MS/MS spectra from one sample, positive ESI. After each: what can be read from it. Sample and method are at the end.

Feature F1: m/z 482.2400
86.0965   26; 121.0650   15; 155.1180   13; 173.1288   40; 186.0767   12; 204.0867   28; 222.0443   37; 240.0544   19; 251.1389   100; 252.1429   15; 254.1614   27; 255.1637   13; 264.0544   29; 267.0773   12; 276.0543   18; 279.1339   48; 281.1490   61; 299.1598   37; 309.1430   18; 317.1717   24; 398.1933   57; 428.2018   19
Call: Small ions: 86.0965 C5H12N+. Often a marker: 86.0965 (leucine or isoleucine immonium); isomers are possible. tR 0.5 min.

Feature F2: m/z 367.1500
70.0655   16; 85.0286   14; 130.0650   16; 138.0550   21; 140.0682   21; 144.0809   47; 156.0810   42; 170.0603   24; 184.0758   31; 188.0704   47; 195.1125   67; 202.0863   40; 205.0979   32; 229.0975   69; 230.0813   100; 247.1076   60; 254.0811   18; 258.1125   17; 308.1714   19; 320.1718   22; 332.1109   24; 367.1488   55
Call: Precursor loses C6H10O5 to 205.0979. Candidate ion formulas, none certain: C17H23N2O7+ (score 0.56, explains 88%). Under C17H23N2O7+: assigned ions: 332.1109 C17H18NO6+, 258.1125 C15H16NO3+, 254.0811 C15H12NO3+, 247.1076 C13H15N2O3+, 230.0813 C13H12NO3+, 229.0975 C13H13N2O2+, 205.0979 C11H13N2O2+, 202.0863 C12H12NO2+, 195.1125 C10H15N2O2+, 188.0704 C11H10NO2+, 184.0758 C12H10NO+, 170.0603 C11H8NO+, 156.0810 C11H10N+, 144.0809 C10H10N+, 138.0550 C7H8NO2+, 130.0650 C9H8N+, 85.0286 C4H5O2+, 70.0655 C4H8N+. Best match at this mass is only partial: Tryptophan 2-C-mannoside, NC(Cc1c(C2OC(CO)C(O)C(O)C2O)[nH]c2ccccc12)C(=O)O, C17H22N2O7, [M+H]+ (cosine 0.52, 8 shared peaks). tR 0.5 min.

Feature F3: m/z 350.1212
86.0966   14 = C5H12N+; 121.0649   12 = C8H9O+; 143.0317   12 = C4H8NaO4+; 154.0499   7 = C7H8NO3+ (C8H13NaO4 lost); 164.1073   10 = C10H14NO+ (C5H7NaO6 lost); 188.0682   11 = C9H11NNaO2+ (C6H10O5 lost); 189.1231   5; 201.0608   6; 209.1290   4; 230.0789   21 = C11H13NNaO3+ (C4H8O4 lost); 230.1399   4 = C11H20NO4+ (C4HNaO3 lost); 231.0775   4; 267.1339   41; 270.1093   6 = C14H17NNaO3+ (CH4O4 lost); 288.1289   4; 295.1653   5; 297.1440   7; 314.0987   4; 315.1543   12; 332.1097   5 = C15H19NNaO6+ (H2O lost); 333.1644   5; 350.1218   100 = C15H21NNaO7+ (precursor)
Call: Ion C15H21NNaO7+, likely [M+Na]+ of C15H21NO7; structure open. Class: Carboxylic acids and derivatives. A better scan would help confirm this. Estimated probability 0.92. tR 0.5 min.

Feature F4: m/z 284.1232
70.0655   40 = C4H8N+; 84.0446   13 = C4H6NO+; 89.0598   5 = C4H9O2+ (C8H9N3O3 lost); 113.0709   2; 116.0707   100 = C5H10NO2+ (C7H8N2O3 lost); 117.0741   5; 121.0648   55 = C8H9O+ (C4H9N3O4 lost); 122.0682   5; 133.0858   2; 141.0659   7 = C6H9N2O2+ (C6H9NO3 lost); 146.0812   10 = C6H12NO3+ (C6H6N2O2 lost); 150.0914   3; 169.0609   7 = C7H9N2O3+ (C5H9NO2 lost); 173.0922   16 = C7H13N2O3+ (C5H5NO2 lost); 195.1492   11; 266.1385   70; 267.1420   12
Call: Ion C12H18N3O5+, likely [M+H]+ of C12H17N3O5; structure open. A better scan would help confirm this. Estimated probability 0.74. tR 0.5 min.
Chance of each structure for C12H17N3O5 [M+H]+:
  O=C1CCC(C(=O)NCC(=O)N2CCCC2C(=O)O)N1, p=45%
  Cyclopetide 2, O=C(O)CCC1N=C(O)C2CCCN2C(=O)CN=C1O, p=3%
  none of these, p=52%

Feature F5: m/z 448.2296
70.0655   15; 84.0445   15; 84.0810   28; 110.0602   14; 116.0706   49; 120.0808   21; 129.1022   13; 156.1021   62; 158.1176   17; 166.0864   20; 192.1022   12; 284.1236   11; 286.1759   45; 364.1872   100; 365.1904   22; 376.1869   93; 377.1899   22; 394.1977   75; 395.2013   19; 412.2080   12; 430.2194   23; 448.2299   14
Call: Precursor loses H2O to 430.2194, 2 H2O to 412.2080, 3 H2O to 394.1977, C6H10O5 to 286.1759. Small ions: 120.0808 C8H10N+, 116.0706 C5H10NO2+, 84.0810 C5H10N+, 84.0445 C4H6NO+, 70.0655 C4H8N+. Often a marker: 120.0808 (phenylalanine immonium), 84.0810 (lysine or pipecolate immonium); isomers are possible. Candidate ion formulas, none certain: C19H34N3O9+ (score 0.44, explains 100%). tR 0.5 min.

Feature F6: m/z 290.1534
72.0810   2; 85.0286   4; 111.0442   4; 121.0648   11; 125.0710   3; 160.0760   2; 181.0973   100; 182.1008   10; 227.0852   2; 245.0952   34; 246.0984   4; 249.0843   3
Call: Precursor loses C2H7N to 245.0952. Candidate ion formulas, none certain: C12H24N3O3S+ (score 0.26, explains 86%). tR 0.5 min.

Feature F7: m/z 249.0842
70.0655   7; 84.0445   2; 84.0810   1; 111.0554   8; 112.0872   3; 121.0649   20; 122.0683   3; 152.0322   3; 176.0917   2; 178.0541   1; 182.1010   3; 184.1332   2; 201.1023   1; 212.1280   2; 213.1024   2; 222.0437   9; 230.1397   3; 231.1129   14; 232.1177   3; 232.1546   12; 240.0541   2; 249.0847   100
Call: Best ion formula, uncertain: C10H14N2NaO4+. tR 0.6 min.

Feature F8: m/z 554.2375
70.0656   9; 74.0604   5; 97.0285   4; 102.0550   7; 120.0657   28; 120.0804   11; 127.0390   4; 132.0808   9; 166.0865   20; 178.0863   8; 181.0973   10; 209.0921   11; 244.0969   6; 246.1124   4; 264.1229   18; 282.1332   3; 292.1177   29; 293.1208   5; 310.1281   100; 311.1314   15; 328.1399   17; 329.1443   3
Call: Small ions: 132.0808 C9H10N+, 120.0804 C8H10N+, 120.0657 C4H10NO3+, 102.0550 C4H8NO2+, 70.0656 C4H8N+. tR 0.6 min.

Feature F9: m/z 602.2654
57.0341   5 = C3H5O+; 75.0444   38 = C3H7O2+; 85.0286   13 = C4H5O2+; 86.0966   13 = C5H12N+; 88.0395   6 = C3H6NO2+; 97.0285   7 = C5H5O2+; 127.0393   6 = C6H7O3+; 129.0547   5 = C6H9O3+; 132.1020   16 = C6H14NO2+; 144.1019   7 = C7H14NO2+; 145.0495   5 = C6H9O4+; 164.1074   5 = C10H14NO+; 210.1126   21 = C11H16NO3+; 212.1285   8 = C11H18NO3+; 230.1391   29 = C11H20NO4+; 248.1496   9 = C11H22NO5+; 258.1335   40 = C12H20NO5+; 276.1440   100 = C12H22NO6+; 277.1475   12; 377.1445   9 = C16H25O10+; 438.1971   25 = C18H32NO11+ (C6H12O5 lost); 439.1994   5
Call: Ion C24H44NO16+, likely [M+H]+ of C24H43NO16; structure open. Estimated probability 0.81. tR 0.6 min.

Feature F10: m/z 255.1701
70.0655   4 = C4H8N+ (C9H15NO3 lost); 71.0859   2 = C5H11+ (C8H12N2O3 lost); 87.0442   3 = C4H7O2+ (C9H16N2O lost); 89.0598   3; 116.0707   3 = C5H10NO2+ (C8H13NO lost); 121.0648   2 = C8H9O+ (C5H14N2O2 lost); 125.0710   2 = C6H9N2O+ (C7H14O2 lost); 133.0858   2; 149.0710   3; 155.0815   2 = C7H11N2O2+ (C6H12O lost); 167.0338   1; 167.0815   2 = C8H11N2O2+ (C5H12O lost); 167.1178   1 = C9H15N2O+ (C4H8O2 lost); 185.0923   11 = C8H13N2O3+ (C5H10 lost); 194.1287   2; 195.1129   20 = C10H15N2O2+ (C3H8O lost); 195.1492   3 = C11H19N2O+ (C2H4O2 lost); 196.1164   4; 209.0913   1; 225.1601   6 = C12H21N2O2+ (CH2O lost); 239.1491   2; 255.1702   100 = C13H23N2O3+ (precursor)
Call: Best ion formula, uncertain: C13H23N2O3+. Estimated probability 0.53. tR 0.6 min.

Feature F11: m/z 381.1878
60.0449   6 = C2H6NO+; 81.0336   4; 86.0966   15 = C5H12N+; 110.0713   4; 121.0649   5 = C8H9O+; 132.1021   12 = C6H14NO2+; 138.0551   6 = C7H8NO2+; 155.1184   5 = C8H15N2O+; 173.1284   16 = C8H17N2O2+; 195.1131   10 = C10H15N2O2+ (C5H14O7 lost); 201.1232   15 = C9H17N2O3+ (C6H12O6 lost); 210.1129   9; 219.1340   16 = C9H19N2O4+ (C6H10O5 lost); 251.1394   5 = C13H19N2O3+ (C2H10O6 lost); 279.1327   4 = C14H19N2O4+ (CH10O5 lost); 281.1494   6 = C14H21N2O4+ (CH8O5 lost); 297.1441   100 = C14H21N2O5+ (CH8O4 lost); 298.1475   18; 309.1426   5; 327.1548   13 = C15H23N2O6+ (3 H2O lost); 345.1658   14 = C15H25N2O7+ (2 H2O lost); 363.1756   9 = C15H27N2O8+ (H2O lost)
Call: Ion C15H29N2O9+, likely [M+H]+ of C15H28N2O9; structure open. Class: Carboxylic acids and derivatives. Estimated probability 0.90. tR 0.6 min.

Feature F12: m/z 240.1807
59.0497   2; 70.0655   4; 73.0287   3; 89.0599   67 = C4H9O2+ (C6H17NO3 lost); 90.0631   4; 105.0336   5; 107.0704   5 = C4H11O3+ from *OCCOCCO; 133.0860   35; 134.0891   3; 151.0966   6 = C6H15O4+ from *OCCOCCOCCO; 163.0755   5; 177.1126   7 = C8H17O4+ (C2H9NO lost); 195.1229   100 = C8H19O5+ (C2H7N lost); 196.1262   10
Call: [M+NH4]+ of C10H22O5, probably 3,6,9,12-Tetraoxatetradecan-1-ol, CCOCCOCCOCCOCCO. Class: Organooxygen compounds. Estimated probability 0.73. tR 0.6 min.
Chance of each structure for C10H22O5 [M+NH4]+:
  3,6,9,12-Tetraoxatetradecan-1-ol, CCOCCOCCOCCOCCO, p=73%
  none of these, p=27%

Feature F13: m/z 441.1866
70.0655   15 = C4H8N+; 96.0445   10 = C5H6NO+; 107.0493   10 = C7H7O+; 114.0551   26 = C5H8NO2+; 116.0707   57 = C5H10NO2+; 121.0649   9 = C8H9O+; 128.0708   8 = C6H10NO2+; 136.0758   31 = C8H10NO+; 138.0550   7 = C7H8NO2+; 147.0441   11 = C9H7O2+; 187.0756   8 = C12H11O2+; 214.0866   15 = C13H12NO2+; 262.1072   14 = C14H16NO4+ (C6H13NO5 lost); 279.1337   31 = C14H19N2O4+ (C6H10O5 lost); 280.1168   49 = C14H18NO5+ (C6H11NO4 lost); 281.1176   11; 357.1449   78 = C19H21N2O5+ (CH8O4 lost); 358.1481   18; 405.1660   100 = C20H25N2O7+ (2 H2O lost); 406.1691   24; 423.1768   22 = C20H27N2O8+ (H2O lost); 441.1870   9 = C20H29N2O9+ (precursor)
Call: Ion C20H29N2O9+, likely [M+H]+ of C20H28N2O9; structure open. Estimated probability 0.80. tR 0.6 min.
Chance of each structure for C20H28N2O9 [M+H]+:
  O=C(CNC(Cc1ccc(O)cc1)C(=O)N1CCCC1C(=O)O)C(O)C(O)C(O)CO (in silico), p=9%
  O=C(O)C1CCCN1C(=O)C(Cc1ccc(O)cc1)NCC1(O)OC(CO)C(O)C1O (in silico), p=5%
  none of these, p=86%

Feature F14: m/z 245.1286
93.0700   3; 121.0649   100 = C8H9O+ (C6H8N2O lost); 122.0682   9; 125.0710   6 = C6H9N2O+ (C8H8O lost); 181.0973   13 = C9H13N2O2+ (C5H4 lost); 245.1288   14 = C14H17N2O2+ (precursor)
Call: [M+H]+ of C14H16N2O2; a weak lead is cyclo(L-Phe-D-Pro), O=C1NC(Cc2ccccc2)C(=O)N2CCCC12 or something close to it. This spectrum alone may not be enough to confirm it. Estimated probability 0.54. tR 0.6 min.
Chance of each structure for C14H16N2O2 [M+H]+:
  cyclo(L-Phe-D-Pro), O=C1NC(Cc2ccccc2)C(=O)N2CCCC12, p=54%
  none of these, p=46%

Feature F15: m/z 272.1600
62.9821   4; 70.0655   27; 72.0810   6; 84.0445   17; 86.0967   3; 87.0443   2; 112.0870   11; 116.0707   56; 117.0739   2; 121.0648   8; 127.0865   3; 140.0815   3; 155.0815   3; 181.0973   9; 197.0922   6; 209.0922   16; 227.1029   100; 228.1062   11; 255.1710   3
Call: Precursor loses C2H7N to 227.1029. Small ions: 116.0707 C5H10NO2+, 84.0445 C4H6NO+, 72.0810 C4H10N+, 70.0655 C4H8N+. Often a marker: 84.0445 (glutamate or glutamine fragment), 70.0655 (proline immonium); isomers are possible. Candidate ion formulas, none certain: C12H22N3O4+ (score 0.45, explains 86%). tR 0.6 min.

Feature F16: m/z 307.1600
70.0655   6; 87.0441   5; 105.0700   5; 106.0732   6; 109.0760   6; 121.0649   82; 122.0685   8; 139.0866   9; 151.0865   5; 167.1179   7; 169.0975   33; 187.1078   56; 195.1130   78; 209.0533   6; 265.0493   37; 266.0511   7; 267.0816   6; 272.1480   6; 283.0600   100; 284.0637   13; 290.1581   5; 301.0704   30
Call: Small ions: 109.0760 C6H9N2+, 87.0441 C4H7O2+, 70.0655 C4H8N+. tR 0.6 min.

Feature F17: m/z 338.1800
70.0655   5 = C4H8N+; 121.0650   4 = C8H9O+; 125.0712   4; 167.1181   7 = C9H15N2O+ (C6H9N3O3 lost); 195.1130   100 = C10H15N2O2+ (C5H9N3O2 lost); 196.1166   12; 338.1822   69 = C15H24N5O4+ (precursor)
Call: Best ion formula, uncertain: C15H24N5O4+. Estimated probability 0.78. tR 0.6 min.

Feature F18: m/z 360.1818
70.0655   30 = C4H8N+; 72.0812   23 = C4H10N+; 84.0447   12 = C4H6NO+; 84.0811   12 = C5H10N+; 85.0287   17 = C4H5O2+; 86.0965   33 = C5H12N+; 105.0336   44 = C7H5O+; 116.0707   31 = C5H10NO2+; 121.0650   15 = C8H9O+; 127.0392   12 = C6H7O3+; 145.0497   15 = C6H9O4+; 149.0598   13 = C9H9O2+; 163.0754   100 = C10H11O2+ (C10H15NO3 lost); 179.1185   16; 181.1339   12; 197.1286   99; 198.1322   16; 199.1442   46; 216.1237   17 = C10H18NO4+ (C10H8O lost); 245.0767   34; 330.1536   17; 341.1710   12
Call: Ion formula C20H26NO5+; adduct and structure open. A better scan would help confirm this. Estimated probability 0.94. tR 0.6 min.
Chance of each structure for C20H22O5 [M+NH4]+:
  Di(propylene glycol) dibenzoate, CC(COCC(C)OC(=O)c1ccccc1)OC(=O)c1ccccc1, p=16%
  none of these, p=84%

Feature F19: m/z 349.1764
70.0655   4 = C4H8N+; 84.0808   2; 86.0965   5 = C5H12N+; 105.0700   86 = C8H9+; 106.0733   7; 121.0647   7 = C8H9O+; 138.0527   5; 167.0818   3; 171.0646   6 = C8H11O4+ (C10H14N2O lost); 186.1123   3; 188.1279   3; 201.1236   3; 209.0543   2; 230.0790   4; 231.0746   3; 253.0797   12; 259.1440   9 = C15H19N2O2+ (C3H6O3 lost); 306.1039   5; 314.1577   3; 332.1699   3; 349.1769   100 = C18H25N2O5+ (precursor)
Call: Best ion formula, uncertain: C18H25N2O5+. This spectrum alone may not be enough to confirm it. Estimated probability 0.54. tR 0.7 min.

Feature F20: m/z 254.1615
60.0449   3; 70.0656   27 = C4H8N+ (C7H12N4O2 lost); 81.0701   4 = C6H9+ (C5H11N5O2 lost); 86.0967   7 = C5H12N+ (C6H8N4O2 lost); 87.0443   43 = C4H7O2+ (C7H13N5 lost); 103.0390   5; 112.0873   10 = C5H10N3+ (C6H10N2O2 lost); 116.0711   3; 121.0649   10 = C8H9O+ (C3H11N5O lost); 131.0707   4; 137.0599   6 = C8H9O2+ (C3H11N5 lost); 163.0970   8 = C8H11N4+ (C3H9NO2 lost); 167.1179   3; 194.1288   13 = C10H16N3O+ (CH4N2O lost); 195.1131   97 = C10H15N2O2+ (CH5N3 lost); 196.1165   12; 219.1241   5 = C11H15N4O+ (H2O + NH3 lost); 219.1501   10; 236.1286   8; 237.1334   7 = C11H17N4O2+ (NH3 lost); 237.1604   11; 254.1617   100 = C11H20N5O2+ (precursor)
Call: Ion C11H20N5O2+, likely [M+H]+ of C11H19N5O2; structure open. Estimated probability 0.72. tR 0.7 min.
Chance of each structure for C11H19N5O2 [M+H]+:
  Verpacamide A, NC(N)=NCCCC1NC(=O)C2CCCN2C1=O, p=39%
  none of these, p=61%

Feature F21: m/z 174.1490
56.9654   6; 70.0656   3 = C4H8N+ (C5H12O2 lost); 74.0240   3 = C2H4NO2+ (C7H16 lost); 74.0604   50 = C3H8NO+ (C6H12O lost); 81.0701   3 = C6H9+ (C3H11NO2 lost); 85.0285   3 = C4H5O2+ (C5H15N lost); 87.0442   28 = C4H7O2+ (C5H13N lost); 97.0648   4 = C6H9O+ (C3H11NO lost); 99.0442   4; 100.0759   4 = C5H10NO+ (C4H10O lost); 115.0755   11 = C6H11O2+ (C3H9N lost); 118.0864   6 = C5H12NO2+ (C4H8 lost); 119.0309   5; 122.0194   7; 123.1169   7; 128.0363   9; 132.0036   3; 150.0145   11; 151.0390   7; 155.1067   4; 160.0446   3; 174.1490   100 = C9H20NO2+ (precursor)
Call: [M+H]+ of C9H19NO2; best candidate, uncertain: CC1(C)CC(O)CC(C)(C)N1O. Estimated probability 0.52. tR 0.7 min.
Chance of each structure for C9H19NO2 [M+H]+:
  CC1(C)CC(O)CC(C)(C)N1O, p=52%
  3,3,7,7-tetramethyloxazepan-5-ol, CC1(C)CC(O)CC(C)(C)ON1, p=3%
  none of these, p=45%

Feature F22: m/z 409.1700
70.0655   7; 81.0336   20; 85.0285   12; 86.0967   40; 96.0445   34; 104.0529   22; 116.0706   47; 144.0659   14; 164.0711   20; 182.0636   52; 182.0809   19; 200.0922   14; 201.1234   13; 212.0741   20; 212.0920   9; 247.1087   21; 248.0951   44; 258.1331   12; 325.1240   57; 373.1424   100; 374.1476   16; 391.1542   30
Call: Small ions: 144.0659 C6H10NO3+, 116.0706 C5H10NO2+, 86.0967 C5H12N+, 85.0285 C4H5O2+, 70.0655 C4H8N+. Often a marker: 86.0967 (leucine or isoleucine immonium); isomers are possible. tR 0.7 min.

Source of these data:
Organism or sample type: Homo sapiens
MS platform: Q Exactive
Material: feces
Time: day 9
Method: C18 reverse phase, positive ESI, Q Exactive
Extract: ethanol-water (9:1)
